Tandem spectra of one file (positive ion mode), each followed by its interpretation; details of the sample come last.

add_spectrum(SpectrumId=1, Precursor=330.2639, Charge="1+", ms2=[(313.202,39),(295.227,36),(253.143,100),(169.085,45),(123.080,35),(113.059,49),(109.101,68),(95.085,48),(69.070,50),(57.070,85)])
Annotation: Precursor loses H2O + NH3 to 295.227. Ion C18H36NO4+, likely [M+NH4]+ of C18H32O4; structure open. (p = 0.94) The spectrum may be mixed. RT 220 s. Collision energy 32.

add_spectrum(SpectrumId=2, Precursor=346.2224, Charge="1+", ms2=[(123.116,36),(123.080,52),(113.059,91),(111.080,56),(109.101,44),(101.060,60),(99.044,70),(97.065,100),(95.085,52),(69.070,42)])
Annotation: Ion C17H32NO6+, likely [M+NH4]+ of C17H28O6; structure open. (p = 0.84) The spectrum may be mixed. RT 215 s. Collision energy 32.

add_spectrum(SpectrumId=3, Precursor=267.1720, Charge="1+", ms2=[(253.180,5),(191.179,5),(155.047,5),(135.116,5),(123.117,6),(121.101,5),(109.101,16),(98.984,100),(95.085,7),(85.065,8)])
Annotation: Likely Tributyl phosphate, CCCCOP(=O)(OCCCC)OCCCC (C12H27O4P, [M+H]+). Likely class: Organic phosphoric acids and derivatives. (p = 0.78) The spectrum may be mixed. RT 219 s. Collision energy 32.
Possible structures for C12H27O4P [M+H]+ (probability): 0.78 Tributyl phosphate, CCCCOP(=O)(OCCCC)OCCCC; 0.22 something else

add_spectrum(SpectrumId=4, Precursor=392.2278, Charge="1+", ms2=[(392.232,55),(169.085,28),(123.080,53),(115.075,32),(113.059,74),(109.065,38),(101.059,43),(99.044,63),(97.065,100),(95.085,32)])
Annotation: By mass alone: 95.085 C7H11+. Formula candidates: C18H34NO8+ (100% of fragment height). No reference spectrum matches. RT 213 s. Collision energy 32.

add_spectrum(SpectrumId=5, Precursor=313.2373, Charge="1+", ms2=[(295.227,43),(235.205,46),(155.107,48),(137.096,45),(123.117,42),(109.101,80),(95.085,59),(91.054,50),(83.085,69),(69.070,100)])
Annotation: Precursor loses H2O to 295.227. Ion C18H33O4+, likely [M+H]+ of C18H32O4; structure open. (p = 0.70) The spectrum may be mixed. RT 208 s. Collision energy 32.

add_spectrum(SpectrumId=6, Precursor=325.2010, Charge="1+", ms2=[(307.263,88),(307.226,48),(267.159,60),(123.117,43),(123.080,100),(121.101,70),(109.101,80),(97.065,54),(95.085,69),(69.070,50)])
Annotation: Ion formula probably C18H29O5+. (p = 0.76) The spectrum may be mixed. RT 211 s. Collision energy 32.

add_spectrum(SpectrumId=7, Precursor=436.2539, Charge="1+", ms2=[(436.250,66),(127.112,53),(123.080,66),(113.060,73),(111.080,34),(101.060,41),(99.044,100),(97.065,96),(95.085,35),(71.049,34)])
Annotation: Ion C20H38NO9+, likely [M+NH4]+ of C20H34O9; structure open. (p = 0.83). RT 215 s. Collision energy 32.

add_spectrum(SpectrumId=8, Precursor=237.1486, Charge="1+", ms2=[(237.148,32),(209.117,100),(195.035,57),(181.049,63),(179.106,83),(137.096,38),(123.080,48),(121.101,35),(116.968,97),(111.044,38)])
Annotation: Precursor loses C2H4 to 209.117. Ion C14H21O3+, likely [M+H]+ of C14H20O3; structure open. (p = 0.73) The spectrum may be mixed. RT 221 s. Collision energy 32.
Possible structures for C14H20O3 [M+H]+ (probability): 0.11 CC(=O)C=C(C)C12OOC(C=C1C)CC2(C)C; 0.89 something else

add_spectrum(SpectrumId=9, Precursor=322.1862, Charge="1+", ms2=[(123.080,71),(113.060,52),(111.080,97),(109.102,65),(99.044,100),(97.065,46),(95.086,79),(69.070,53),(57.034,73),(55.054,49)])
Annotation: Ion C14H28NO7+, likely [M+NH4]+ of C14H24O7; structure open. (p = 0.75). RT 222 s. Collision energy 32.

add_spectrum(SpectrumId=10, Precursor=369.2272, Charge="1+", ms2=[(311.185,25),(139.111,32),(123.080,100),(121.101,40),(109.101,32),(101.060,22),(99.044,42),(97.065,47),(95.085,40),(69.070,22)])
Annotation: Ion C20H33O6+, likely [M+H]+ of C20H32O6; structure open. This scan alone may not settle the call. (p = 0.75). RT 222 s. Collision energy 32.

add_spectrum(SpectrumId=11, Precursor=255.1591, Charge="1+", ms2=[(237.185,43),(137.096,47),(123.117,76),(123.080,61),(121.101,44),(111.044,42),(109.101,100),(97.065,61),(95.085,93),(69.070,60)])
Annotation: Precursor loses C6H10O4 to 109.101. Ion formula probably C14H23O4+. (p = 0.87) The spectrum may be mixed. RT 212 s. Collision energy 32.

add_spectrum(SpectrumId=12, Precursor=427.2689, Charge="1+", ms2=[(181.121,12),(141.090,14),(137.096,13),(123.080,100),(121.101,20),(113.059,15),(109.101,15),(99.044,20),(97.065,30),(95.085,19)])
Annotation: Ion formula probably C23H39O7+. Another ion of the same compound would help confirm this. (p = 0.66). RT 217 s. Collision energy 32.

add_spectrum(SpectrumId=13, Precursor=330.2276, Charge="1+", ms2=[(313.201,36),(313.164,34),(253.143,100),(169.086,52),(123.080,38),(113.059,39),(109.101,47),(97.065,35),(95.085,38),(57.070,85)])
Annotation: Precursor loses NH3 to 313.201. Ion C17H32NO5+, likely [M+NH4]+ of C17H28O5; structure open. (p = 0.88) The spectrum may be mixed. RT 217 s. Collision energy 32.

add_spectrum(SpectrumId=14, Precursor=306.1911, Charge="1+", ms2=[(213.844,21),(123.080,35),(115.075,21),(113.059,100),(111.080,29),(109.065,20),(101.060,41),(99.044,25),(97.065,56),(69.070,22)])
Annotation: Ion C14H28NO6+, likely [M+NH4]+ of C14H24O6; structure open. (p = 0.86). RT 209 s. Collision energy 32.

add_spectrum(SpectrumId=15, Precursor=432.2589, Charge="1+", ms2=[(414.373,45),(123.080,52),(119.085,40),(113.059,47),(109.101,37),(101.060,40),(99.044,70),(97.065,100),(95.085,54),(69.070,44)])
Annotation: Ion C21H38NO8+, likely [M+NH4]+ of C21H34O8; structure open. (p = 0.80) The spectrum may be mixed. RT 210 s. Collision energy 32.

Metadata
Organism: Mus musculus
Mass spectrometer: Thermo Q Exactive HF hybrid Orbitrap
Medium: standard chow diet
Material: liver
Title: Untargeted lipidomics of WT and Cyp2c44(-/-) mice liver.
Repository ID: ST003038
